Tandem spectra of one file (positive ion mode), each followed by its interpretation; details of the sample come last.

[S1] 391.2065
Strong (> 33 %): 230.1367 [C11H20NO4+]; 309.1789 [C16H25N2O4+]; 327.1599 | Medium (8–33 %): 216.1209 [C10H18NO4+]; 389.1958; 307.1613; 164.1080; 212.1287 [C11H18NO3+]; 214.1069 [C10H16NO4+]; 150.0908 [C9H12NO+]; 375.2171; 186.0896 [C12H12NO+]; 347.1844; 198.1128 [C10H16NO3+]; 231.1668; 355.1815; 170.0806 [C8H12NO3+]; 195.0818; 231.1396; 311.1685 [C13H27O8+]; 365.2000; 135.0882
Call: Likely formula C17H30N2O8 ([M+H]+, ion C17H31N2O8+). A better scan would help confirm this. Confidence 0.79. RT 1.3 min.
Ranked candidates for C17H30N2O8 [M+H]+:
  CC(C)CC(NCC(=O)C(O)C(O)C(O)CO)C(=O)N1CCCC1C(=O)O (in silico), p=0.09
  CCC(C)C(NCC(=O)C(O)C(O)C(O)CO)C(=O)N1CCCC1C(=O)O (in silico), p=0.03
  other, p=0.88

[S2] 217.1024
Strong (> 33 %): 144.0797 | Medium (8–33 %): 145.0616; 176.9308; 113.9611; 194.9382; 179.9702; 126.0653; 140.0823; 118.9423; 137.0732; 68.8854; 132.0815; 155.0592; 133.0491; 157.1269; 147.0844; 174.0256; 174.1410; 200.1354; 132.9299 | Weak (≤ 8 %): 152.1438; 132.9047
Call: Formula: undetermined. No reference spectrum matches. RT 1.6 min.

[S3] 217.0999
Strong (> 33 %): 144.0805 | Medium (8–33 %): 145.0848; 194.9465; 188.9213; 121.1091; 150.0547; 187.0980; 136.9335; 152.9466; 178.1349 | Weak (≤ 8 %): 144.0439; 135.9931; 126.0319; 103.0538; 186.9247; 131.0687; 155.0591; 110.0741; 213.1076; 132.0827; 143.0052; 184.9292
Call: By mass alone: 103.0538 C8H7+. Formula: undetermined. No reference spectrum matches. RT 1.9 min.

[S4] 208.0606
Strong (> 33 %): 162.0543 [C9H8NO2+]; 144.0449 [C9H6NO+]; 116.0501 [C8H6N+] | Medium (8–33 %): 148.0404; 134.0610 [C8H8NO+]; 163.0600; 190.0514; 133.0529; 128.0505 | Weak (≤ 8 %): 92.0488 [C6H6N+]; 149.1123; 162.0940; 188.0645; 164.0561; 111.0900; 141.9873; 124.0691; 174.9866; 138.9623; 147.0386; 179.0834; 192.0967
Call: Tentative composition C10H10NO4+. The call may need more than this one scan. Confidence 0.62. RT 2.0 min.
Ranked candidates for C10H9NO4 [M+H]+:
  2-(7-hydroxy-2-oxo-1,3-dihydroindol-3-yl)acetic acid, O=C(O)CC1C(=O)Nc2c(O)cccc21, p=0.07
  2-(6-hydroxy-2-oxo-1,3-dihydroindol-3-yl)acetic acid, O=C(O)CC1C(=O)Nc2cc(O)ccc21, p=0.03
  other, p=0.90

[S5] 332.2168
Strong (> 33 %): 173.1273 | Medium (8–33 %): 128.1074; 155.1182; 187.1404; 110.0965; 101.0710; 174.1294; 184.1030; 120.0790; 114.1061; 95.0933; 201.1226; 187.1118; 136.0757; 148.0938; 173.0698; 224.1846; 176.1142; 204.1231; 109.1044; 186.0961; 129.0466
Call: By mass alone: 155.1182 C8H15N2O+, 128.1074 C7H14NO+, 110.0965 C7H12N+, 101.0710 C4H9N2O+. Ranked ion formulas (unconfirmed): C15H30N3O5+, score 0.12. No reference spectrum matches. RT 2.1 min.

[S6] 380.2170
Strong (> 33 %): 136.0750 [C8H10NO+] | Medium (8–33 %): 235.1456; 120.0799 [C8H10N+]; 223.1066 [C11H15N2O3+]; 137.0786; 178.0856 [C10H12NO2+]; 190.1175 [C7H16N3O3+]; 217.1530 [C10H21N2O3+]; 119.0485 [C8H7O+]; 263.1354; 129.1008 [C6H13N2O+]; 233.1653 [C14H21N2O+]; 201.1268 [C14H17O+] | Weak (≤ 8 %): 110.0694; 206.1139 [C7H16N3O4+]; 176.0665 [C5H10N3O4+]; 378.1752; 103.0534 [C8H7+]; 155.1147; 200.1283 [C10H18NO3+]; 215.1369; 147.0873
Call: [M+H]+ of C19H29N3O5; a weak lead is Tyr-Val-Val, CC(C)C(NC(=O)C(NC(=O)C(N)Cc1ccc(O)cc1)C(C)C)C(=O)O or something close to it. Confidence 0.50. RT 2.4 min.
Ranked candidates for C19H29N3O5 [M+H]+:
  Tyr-Val-Val, CC(C)C(NC(=O)C(NC(=O)C(N)Cc1ccc(O)cc1)C(C)C)C(=O)O, p=0.34
  Val-tyr-val, CC(C)C(N)C(=O)NC(Cc1ccc(O)cc1)C(=O)NC(C(=O)O)C(C)C, p=0.05
  other, p=0.61

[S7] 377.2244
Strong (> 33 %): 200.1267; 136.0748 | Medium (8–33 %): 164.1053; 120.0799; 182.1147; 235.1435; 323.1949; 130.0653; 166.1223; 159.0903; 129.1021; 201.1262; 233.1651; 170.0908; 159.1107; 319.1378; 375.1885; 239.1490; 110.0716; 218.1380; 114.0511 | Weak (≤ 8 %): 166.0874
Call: Losses from the precursor: 3 H2O to 323.1949. By mass alone: 130.0653 C9H8N+. Often a marker: 130.0653 (indole methylene); isomers are possible. Formula: undetermined. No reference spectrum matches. RT 2.4 min.

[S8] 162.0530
Strong (> 33 %): 144.0423 [C7H7NNaO+]; 162.0530 [precursor]; 116.0481 | Medium (8–33 %): 117.0516; 100.0158 [C5H3NNa+] | Weak (≤ 8 %): 145.0464; 98.0142; 134.0601; 48.0471; 87.9847; 127.0233; 117.8898; 88.9626; 64.0083; 114.0348; 140.0267; 126.0314; 89.0380 [C7H5+]; 120.0797; 122.0832; 62.9677; 97.0053
Call: Likely formula C7H9NO2 ([M+Na]+, ion C7H9NNaO2+). A better scan would help confirm this. Confidence 0.80. RT 2.4 min.
Ranked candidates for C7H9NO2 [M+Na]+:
  Ethyl 1H-pyrrole-2-carboxylate, CCOC(=O)c1ccc[nH]1, p=0.17
  N-ethyl-2-Furancarboxamide, CCNC(=O)c1ccco1, p=0.03
  other, p=0.80

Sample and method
Species: Homo sapiens
Mass spectrometer: maXis
Preparation in this study: C18 reversed-phase LC-MS/MS, positive polarity, maXis instrument.
Sample: material: stool; clinical group: inflammatory bowel disease; method: C18 LC-MS/MS, positive mode, maXis
Dataset: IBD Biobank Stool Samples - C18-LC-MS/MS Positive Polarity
Tags: Human, IBD, Stool
